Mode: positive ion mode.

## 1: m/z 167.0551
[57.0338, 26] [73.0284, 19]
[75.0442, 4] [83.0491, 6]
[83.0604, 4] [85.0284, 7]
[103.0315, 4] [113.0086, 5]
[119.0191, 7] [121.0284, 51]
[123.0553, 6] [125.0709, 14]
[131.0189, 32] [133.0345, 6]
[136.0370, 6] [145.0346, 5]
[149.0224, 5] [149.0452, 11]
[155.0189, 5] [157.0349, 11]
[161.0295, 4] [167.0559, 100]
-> Ion C5H11O6+, likely [M+H]+ of C5H10O6; structure open. RT 2.1 min.

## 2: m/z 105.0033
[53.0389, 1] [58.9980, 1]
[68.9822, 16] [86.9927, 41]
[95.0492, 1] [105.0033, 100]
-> Precursor loses H2O to 86.9927, 2 H2O to 68.9822. RT 2.2 min.

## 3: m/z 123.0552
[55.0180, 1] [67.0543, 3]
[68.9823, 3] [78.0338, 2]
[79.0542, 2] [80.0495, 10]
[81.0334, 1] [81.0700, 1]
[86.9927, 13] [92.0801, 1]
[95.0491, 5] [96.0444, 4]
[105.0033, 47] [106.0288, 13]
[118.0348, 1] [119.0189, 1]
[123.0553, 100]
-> Ion formula C6H7N2O+; adduct and structure open. RT 2.0 min.

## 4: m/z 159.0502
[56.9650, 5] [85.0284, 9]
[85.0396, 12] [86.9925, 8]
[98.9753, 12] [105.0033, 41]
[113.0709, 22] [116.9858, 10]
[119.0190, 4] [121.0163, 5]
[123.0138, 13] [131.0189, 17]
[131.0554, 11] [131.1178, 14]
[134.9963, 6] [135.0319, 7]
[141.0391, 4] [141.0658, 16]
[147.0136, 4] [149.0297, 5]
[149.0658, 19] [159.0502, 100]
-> Precursor loses H2O to 141.0391, CO to 131.0554, C2H4 to 131.0189. Fragments with one fitting formula: 85.0396 C3H5N2O+. RT 2.1 min.

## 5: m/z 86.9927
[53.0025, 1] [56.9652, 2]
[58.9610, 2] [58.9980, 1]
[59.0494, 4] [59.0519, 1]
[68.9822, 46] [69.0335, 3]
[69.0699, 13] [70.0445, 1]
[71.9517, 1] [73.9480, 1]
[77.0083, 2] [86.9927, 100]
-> Precursor loses H2O to 68.9822. RT 2.2 min.

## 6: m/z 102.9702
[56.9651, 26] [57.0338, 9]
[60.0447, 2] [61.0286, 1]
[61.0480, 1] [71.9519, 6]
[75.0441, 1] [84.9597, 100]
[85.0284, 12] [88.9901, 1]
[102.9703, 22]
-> Likely inorganic or metal-containing ion. A better scan would help confirm this. Confidence 0.78. RT 2.0 min.

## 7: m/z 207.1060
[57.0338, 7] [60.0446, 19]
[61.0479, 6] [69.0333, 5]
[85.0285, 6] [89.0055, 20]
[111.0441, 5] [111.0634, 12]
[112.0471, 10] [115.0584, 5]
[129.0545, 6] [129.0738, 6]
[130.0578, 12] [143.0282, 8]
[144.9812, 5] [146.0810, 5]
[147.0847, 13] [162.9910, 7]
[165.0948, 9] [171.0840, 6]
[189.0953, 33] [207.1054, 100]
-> Precursor loses H2O to 189.0953, 2 H2O to 171.0840, C2H2O to 165.0948, C2H4O2 to 147.0847. Fragments with one fitting formula: 57.0338 C3H5O+. RT 2.0 min.

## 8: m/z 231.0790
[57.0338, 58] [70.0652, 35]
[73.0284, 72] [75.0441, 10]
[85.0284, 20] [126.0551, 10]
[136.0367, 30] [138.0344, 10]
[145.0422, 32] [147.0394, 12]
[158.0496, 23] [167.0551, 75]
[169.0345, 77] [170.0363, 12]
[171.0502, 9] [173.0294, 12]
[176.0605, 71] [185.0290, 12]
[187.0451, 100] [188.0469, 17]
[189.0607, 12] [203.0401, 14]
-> Fragments with one fitting formula: 126.0551 C6H8NO2+, 85.0284 C4H5O2+, 75.0441 C3H7O2+, 73.0284 C3H5O2+, 70.0652 C4H8N+, 57.0338 C3H5O+. RT 2.1 min.

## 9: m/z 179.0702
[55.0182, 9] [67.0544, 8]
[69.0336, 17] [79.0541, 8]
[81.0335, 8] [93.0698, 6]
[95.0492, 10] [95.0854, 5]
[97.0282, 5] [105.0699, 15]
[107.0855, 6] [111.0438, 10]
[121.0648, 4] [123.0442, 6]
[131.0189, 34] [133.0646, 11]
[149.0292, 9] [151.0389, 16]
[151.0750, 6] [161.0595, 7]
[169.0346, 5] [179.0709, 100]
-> Ion formula C10H11O3+; adduct and structure open. Confidence 0.99. RT 2.2 min.
Assigned peaks: 179.0709 = precursor | 161.0595 = C10H9O2+ loss of H2O | 151.0750 = C9H11O2+ loss of CO | 151.0389 = C8H7O3+ loss of C2H4 | 133.0646 = C9H9O+ loss of CH2O2 | 123.0442 = C7H7O2+ loss of C3H4O | 121.0648 = C8H9O+ loss of C2H2O2 | 111.0438 = C6H7O2+ loss of C4H4O | 107.0855 = C8H11+ loss of C2O3 | 105.0699 = C8H9+ loss of C2H2O3 | 97.0282 = C5H5O2+ loss of C5H6O | 95.0854 = C7H11+ loss of C3O3 | 95.0492 = C6H7O+ loss of C4H4O2 | 93.0698 = C7H9+ loss of C3H2O3 | 81.0335 = C5H5O+ loss of C5H6O2 | 79.0541 = C6H7+ | 69.0336 = C4H5O+ | 67.0544 = C5H7+ | 55.0182 = C3H3O+

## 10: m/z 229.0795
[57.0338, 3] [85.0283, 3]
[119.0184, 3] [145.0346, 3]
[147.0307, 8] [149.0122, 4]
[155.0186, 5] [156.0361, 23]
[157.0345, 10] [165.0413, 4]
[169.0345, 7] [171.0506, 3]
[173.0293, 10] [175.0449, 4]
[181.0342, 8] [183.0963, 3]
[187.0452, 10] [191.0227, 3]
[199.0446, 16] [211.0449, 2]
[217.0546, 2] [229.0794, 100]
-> Tentative composition C7H14N2NaO5+. Another ion of the same compound would help confirm this. Confidence 0.83. RT 2.2 min.
Assigned peaks: 229.0794 = precursor | 85.0283 = C4H5O2+ | 57.0338 = C3H5O+

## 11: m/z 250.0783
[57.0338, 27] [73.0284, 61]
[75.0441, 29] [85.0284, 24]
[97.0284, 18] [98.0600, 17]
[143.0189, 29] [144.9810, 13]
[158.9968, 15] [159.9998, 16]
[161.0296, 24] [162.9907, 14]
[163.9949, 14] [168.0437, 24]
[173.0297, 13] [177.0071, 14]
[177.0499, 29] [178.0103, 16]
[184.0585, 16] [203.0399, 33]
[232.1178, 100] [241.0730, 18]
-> Fragments with one fitting formula: 98.0600 C5H8NO+, 97.0284 C5H5O2+, 85.0284 C4H5O2+, 75.0441 C3H7O2+, 73.0284 C3H5O2+, 57.0338 C3H5O+. RT 2.1 min.

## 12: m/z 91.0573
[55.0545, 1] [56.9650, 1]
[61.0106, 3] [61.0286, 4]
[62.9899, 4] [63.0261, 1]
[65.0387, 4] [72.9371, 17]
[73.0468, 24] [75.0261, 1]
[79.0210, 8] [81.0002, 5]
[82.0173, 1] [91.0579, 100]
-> Precursor loses H2O to 73.0468. RT 2.2 min.

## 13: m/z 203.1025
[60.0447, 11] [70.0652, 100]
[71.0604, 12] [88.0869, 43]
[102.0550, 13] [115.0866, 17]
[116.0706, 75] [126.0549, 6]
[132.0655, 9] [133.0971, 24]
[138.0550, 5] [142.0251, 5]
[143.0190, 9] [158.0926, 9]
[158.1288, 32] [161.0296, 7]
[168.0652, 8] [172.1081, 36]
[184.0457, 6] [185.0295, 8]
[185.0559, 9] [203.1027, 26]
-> Ion C8H15N2O4+, likely [M+H]+ of C8H14N2O4; structure open. Likely class: Carboxylic acids and derivatives. Confidence 0.87. RT 2.0 min.
Assigned peaks: 203.1027 = precursor | 168.0652 = C8H10NO3+ loss of H2O + NH3 | 138.0550 = C7H8NO2+ loss of CH7NO2 | 133.0971 = C5H13N2O2+ loss of C3H2O2 | 132.0655 = C5H10NO3+ loss of C3H5NO | 126.0549 = C6H8NO2+ loss of C2H7NO2 | 116.0706 = C5H10NO2+ loss of C3H5NO2 | 115.0866 = C5H11N2O+ loss of C3H4O3 | 102.0550 = C4H8NO2+ | 71.0604 = C3H7N2+ | 70.0652 = C4H8N+ | 60.0447 = C2H6NO+

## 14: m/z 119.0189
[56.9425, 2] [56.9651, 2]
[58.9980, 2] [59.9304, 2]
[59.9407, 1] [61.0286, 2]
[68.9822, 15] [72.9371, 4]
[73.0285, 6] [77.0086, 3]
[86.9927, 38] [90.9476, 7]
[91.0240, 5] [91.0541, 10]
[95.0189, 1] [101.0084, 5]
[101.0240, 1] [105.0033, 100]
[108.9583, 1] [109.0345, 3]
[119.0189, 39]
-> Likely magnesium adduct ion: MgC2H7O4+. Confidence 0.97. RT 2.0 min.

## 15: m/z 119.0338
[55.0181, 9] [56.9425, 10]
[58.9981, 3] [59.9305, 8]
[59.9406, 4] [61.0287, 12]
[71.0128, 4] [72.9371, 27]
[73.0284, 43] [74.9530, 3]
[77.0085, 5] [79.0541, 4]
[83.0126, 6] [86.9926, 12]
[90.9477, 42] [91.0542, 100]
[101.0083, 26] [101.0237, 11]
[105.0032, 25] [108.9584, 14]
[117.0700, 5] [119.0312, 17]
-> Ion C4H7O4+, likely [M+H]+ of C4H6O4; structure open. RT 2.2 min.

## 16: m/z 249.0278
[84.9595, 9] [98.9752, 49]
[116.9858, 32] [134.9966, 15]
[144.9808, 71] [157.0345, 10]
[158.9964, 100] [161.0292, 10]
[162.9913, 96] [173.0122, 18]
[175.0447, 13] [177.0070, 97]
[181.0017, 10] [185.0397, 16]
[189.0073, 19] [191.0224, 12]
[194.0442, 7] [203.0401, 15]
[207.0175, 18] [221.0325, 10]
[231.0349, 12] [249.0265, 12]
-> Likely calcium adduct ion: CaC7H13O7+. Confidence 0.92. RT 2.0 min.

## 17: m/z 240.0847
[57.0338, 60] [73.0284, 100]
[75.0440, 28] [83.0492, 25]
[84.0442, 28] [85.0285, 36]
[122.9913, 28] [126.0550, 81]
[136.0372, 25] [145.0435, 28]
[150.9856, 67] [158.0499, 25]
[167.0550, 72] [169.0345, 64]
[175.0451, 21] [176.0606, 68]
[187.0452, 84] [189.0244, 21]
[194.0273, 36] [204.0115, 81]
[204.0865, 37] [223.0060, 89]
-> Fragments with one fitting formula: 126.0550 C6H8NO2+, 85.0285 C4H5O2+, 84.0442 C4H6NO+, 83.0492 C5H7O+, 75.0440 C3H7O2+, 73.0284 C3H5O2+, 57.0338 C3H5O+. RT 2.1 min.

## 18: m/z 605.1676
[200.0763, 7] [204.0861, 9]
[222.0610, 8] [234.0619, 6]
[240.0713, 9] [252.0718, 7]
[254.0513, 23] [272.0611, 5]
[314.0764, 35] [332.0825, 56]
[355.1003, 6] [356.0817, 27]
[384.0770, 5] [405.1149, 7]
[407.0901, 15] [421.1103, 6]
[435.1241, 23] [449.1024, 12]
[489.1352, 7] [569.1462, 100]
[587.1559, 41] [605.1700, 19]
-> Precursor loses H2O to 587.1559, 2 H2O to 569.1462. RT 2.0 min.

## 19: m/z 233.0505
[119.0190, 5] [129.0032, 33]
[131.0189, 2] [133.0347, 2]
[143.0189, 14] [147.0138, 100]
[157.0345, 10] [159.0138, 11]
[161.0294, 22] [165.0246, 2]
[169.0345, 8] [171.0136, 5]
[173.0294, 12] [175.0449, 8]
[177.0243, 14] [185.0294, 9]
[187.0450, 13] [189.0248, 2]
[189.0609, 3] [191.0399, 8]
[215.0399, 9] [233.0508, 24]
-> Precursor loses CH2O2 to 187.0450, C2H4O2 to 173.0294. RT 2.1 min.

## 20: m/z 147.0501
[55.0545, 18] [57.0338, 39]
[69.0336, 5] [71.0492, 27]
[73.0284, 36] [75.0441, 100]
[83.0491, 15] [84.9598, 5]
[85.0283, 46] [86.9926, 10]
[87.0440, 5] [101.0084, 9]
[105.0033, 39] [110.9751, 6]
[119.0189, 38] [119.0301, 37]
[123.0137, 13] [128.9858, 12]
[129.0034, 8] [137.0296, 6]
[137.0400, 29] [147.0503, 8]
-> Precursor loses C2H4 to 119.0189, C3H6 to 105.0033. RT 2.1 min.

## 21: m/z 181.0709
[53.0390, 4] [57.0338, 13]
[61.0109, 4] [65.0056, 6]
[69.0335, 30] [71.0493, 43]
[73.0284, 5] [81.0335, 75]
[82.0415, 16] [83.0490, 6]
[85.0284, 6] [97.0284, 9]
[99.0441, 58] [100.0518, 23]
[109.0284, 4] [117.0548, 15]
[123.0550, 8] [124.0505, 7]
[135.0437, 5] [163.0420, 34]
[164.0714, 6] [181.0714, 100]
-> Ion C6H13O6+, likely [M+H]+ of C6H12O6; structure open. Confidence 0.85. RT 2.0 min.
Ranked candidates for C6H12O6 [M+H]+: 3-deoxy-arabino-hexonic acid, O=C(O)C(O)CC(O)C(O)CO (40%) | 2,3,4,5-tetrahydroxypentyl formate, O=COCC(O)C(O)C(O)CO (5%) | 2,3,4,5-tetrahydroxyhexanoic acid, CC(O)C(O)C(O)C(O)C(=O)O (4%) | not listed (51%)
Assigned peaks: 181.0714 = precursor | 117.0548 = C5H9O3+ loss of CH2O2 + H2O | 109.0284 = C6H5O2+ loss of H8O4 | 99.0441 = C5H7O2+ loss of CH6O4 | 97.0284 = C5H5O2+ loss of CH8O4 | 85.0284 = C4H5O2+ loss of C2H8O4 | 83.0490 = C5H7O+ loss of CH6O5 | 81.0335 = C5H5O+ | 73.0284 = C3H5O2+ | 71.0493 = C4H7O+ | 69.0335 = C4H5O+ | 57.0338 = C3H5O+ | 53.0390 = C4H5+

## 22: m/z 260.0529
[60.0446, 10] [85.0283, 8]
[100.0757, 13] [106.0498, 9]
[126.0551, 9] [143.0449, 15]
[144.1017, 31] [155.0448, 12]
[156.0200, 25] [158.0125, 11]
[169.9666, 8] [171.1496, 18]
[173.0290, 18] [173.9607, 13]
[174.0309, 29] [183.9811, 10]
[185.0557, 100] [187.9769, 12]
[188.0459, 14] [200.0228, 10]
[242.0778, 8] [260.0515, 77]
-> Ion formula C8H15KNO6+; adduct and structure open. Another ion of the same compound would help confirm this. RT 2.1 min.

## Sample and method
Sample origin: Homo sapiens
Preparation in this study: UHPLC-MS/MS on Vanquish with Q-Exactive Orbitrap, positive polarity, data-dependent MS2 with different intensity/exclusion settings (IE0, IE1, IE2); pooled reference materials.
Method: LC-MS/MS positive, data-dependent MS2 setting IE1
Material: meconium
Study: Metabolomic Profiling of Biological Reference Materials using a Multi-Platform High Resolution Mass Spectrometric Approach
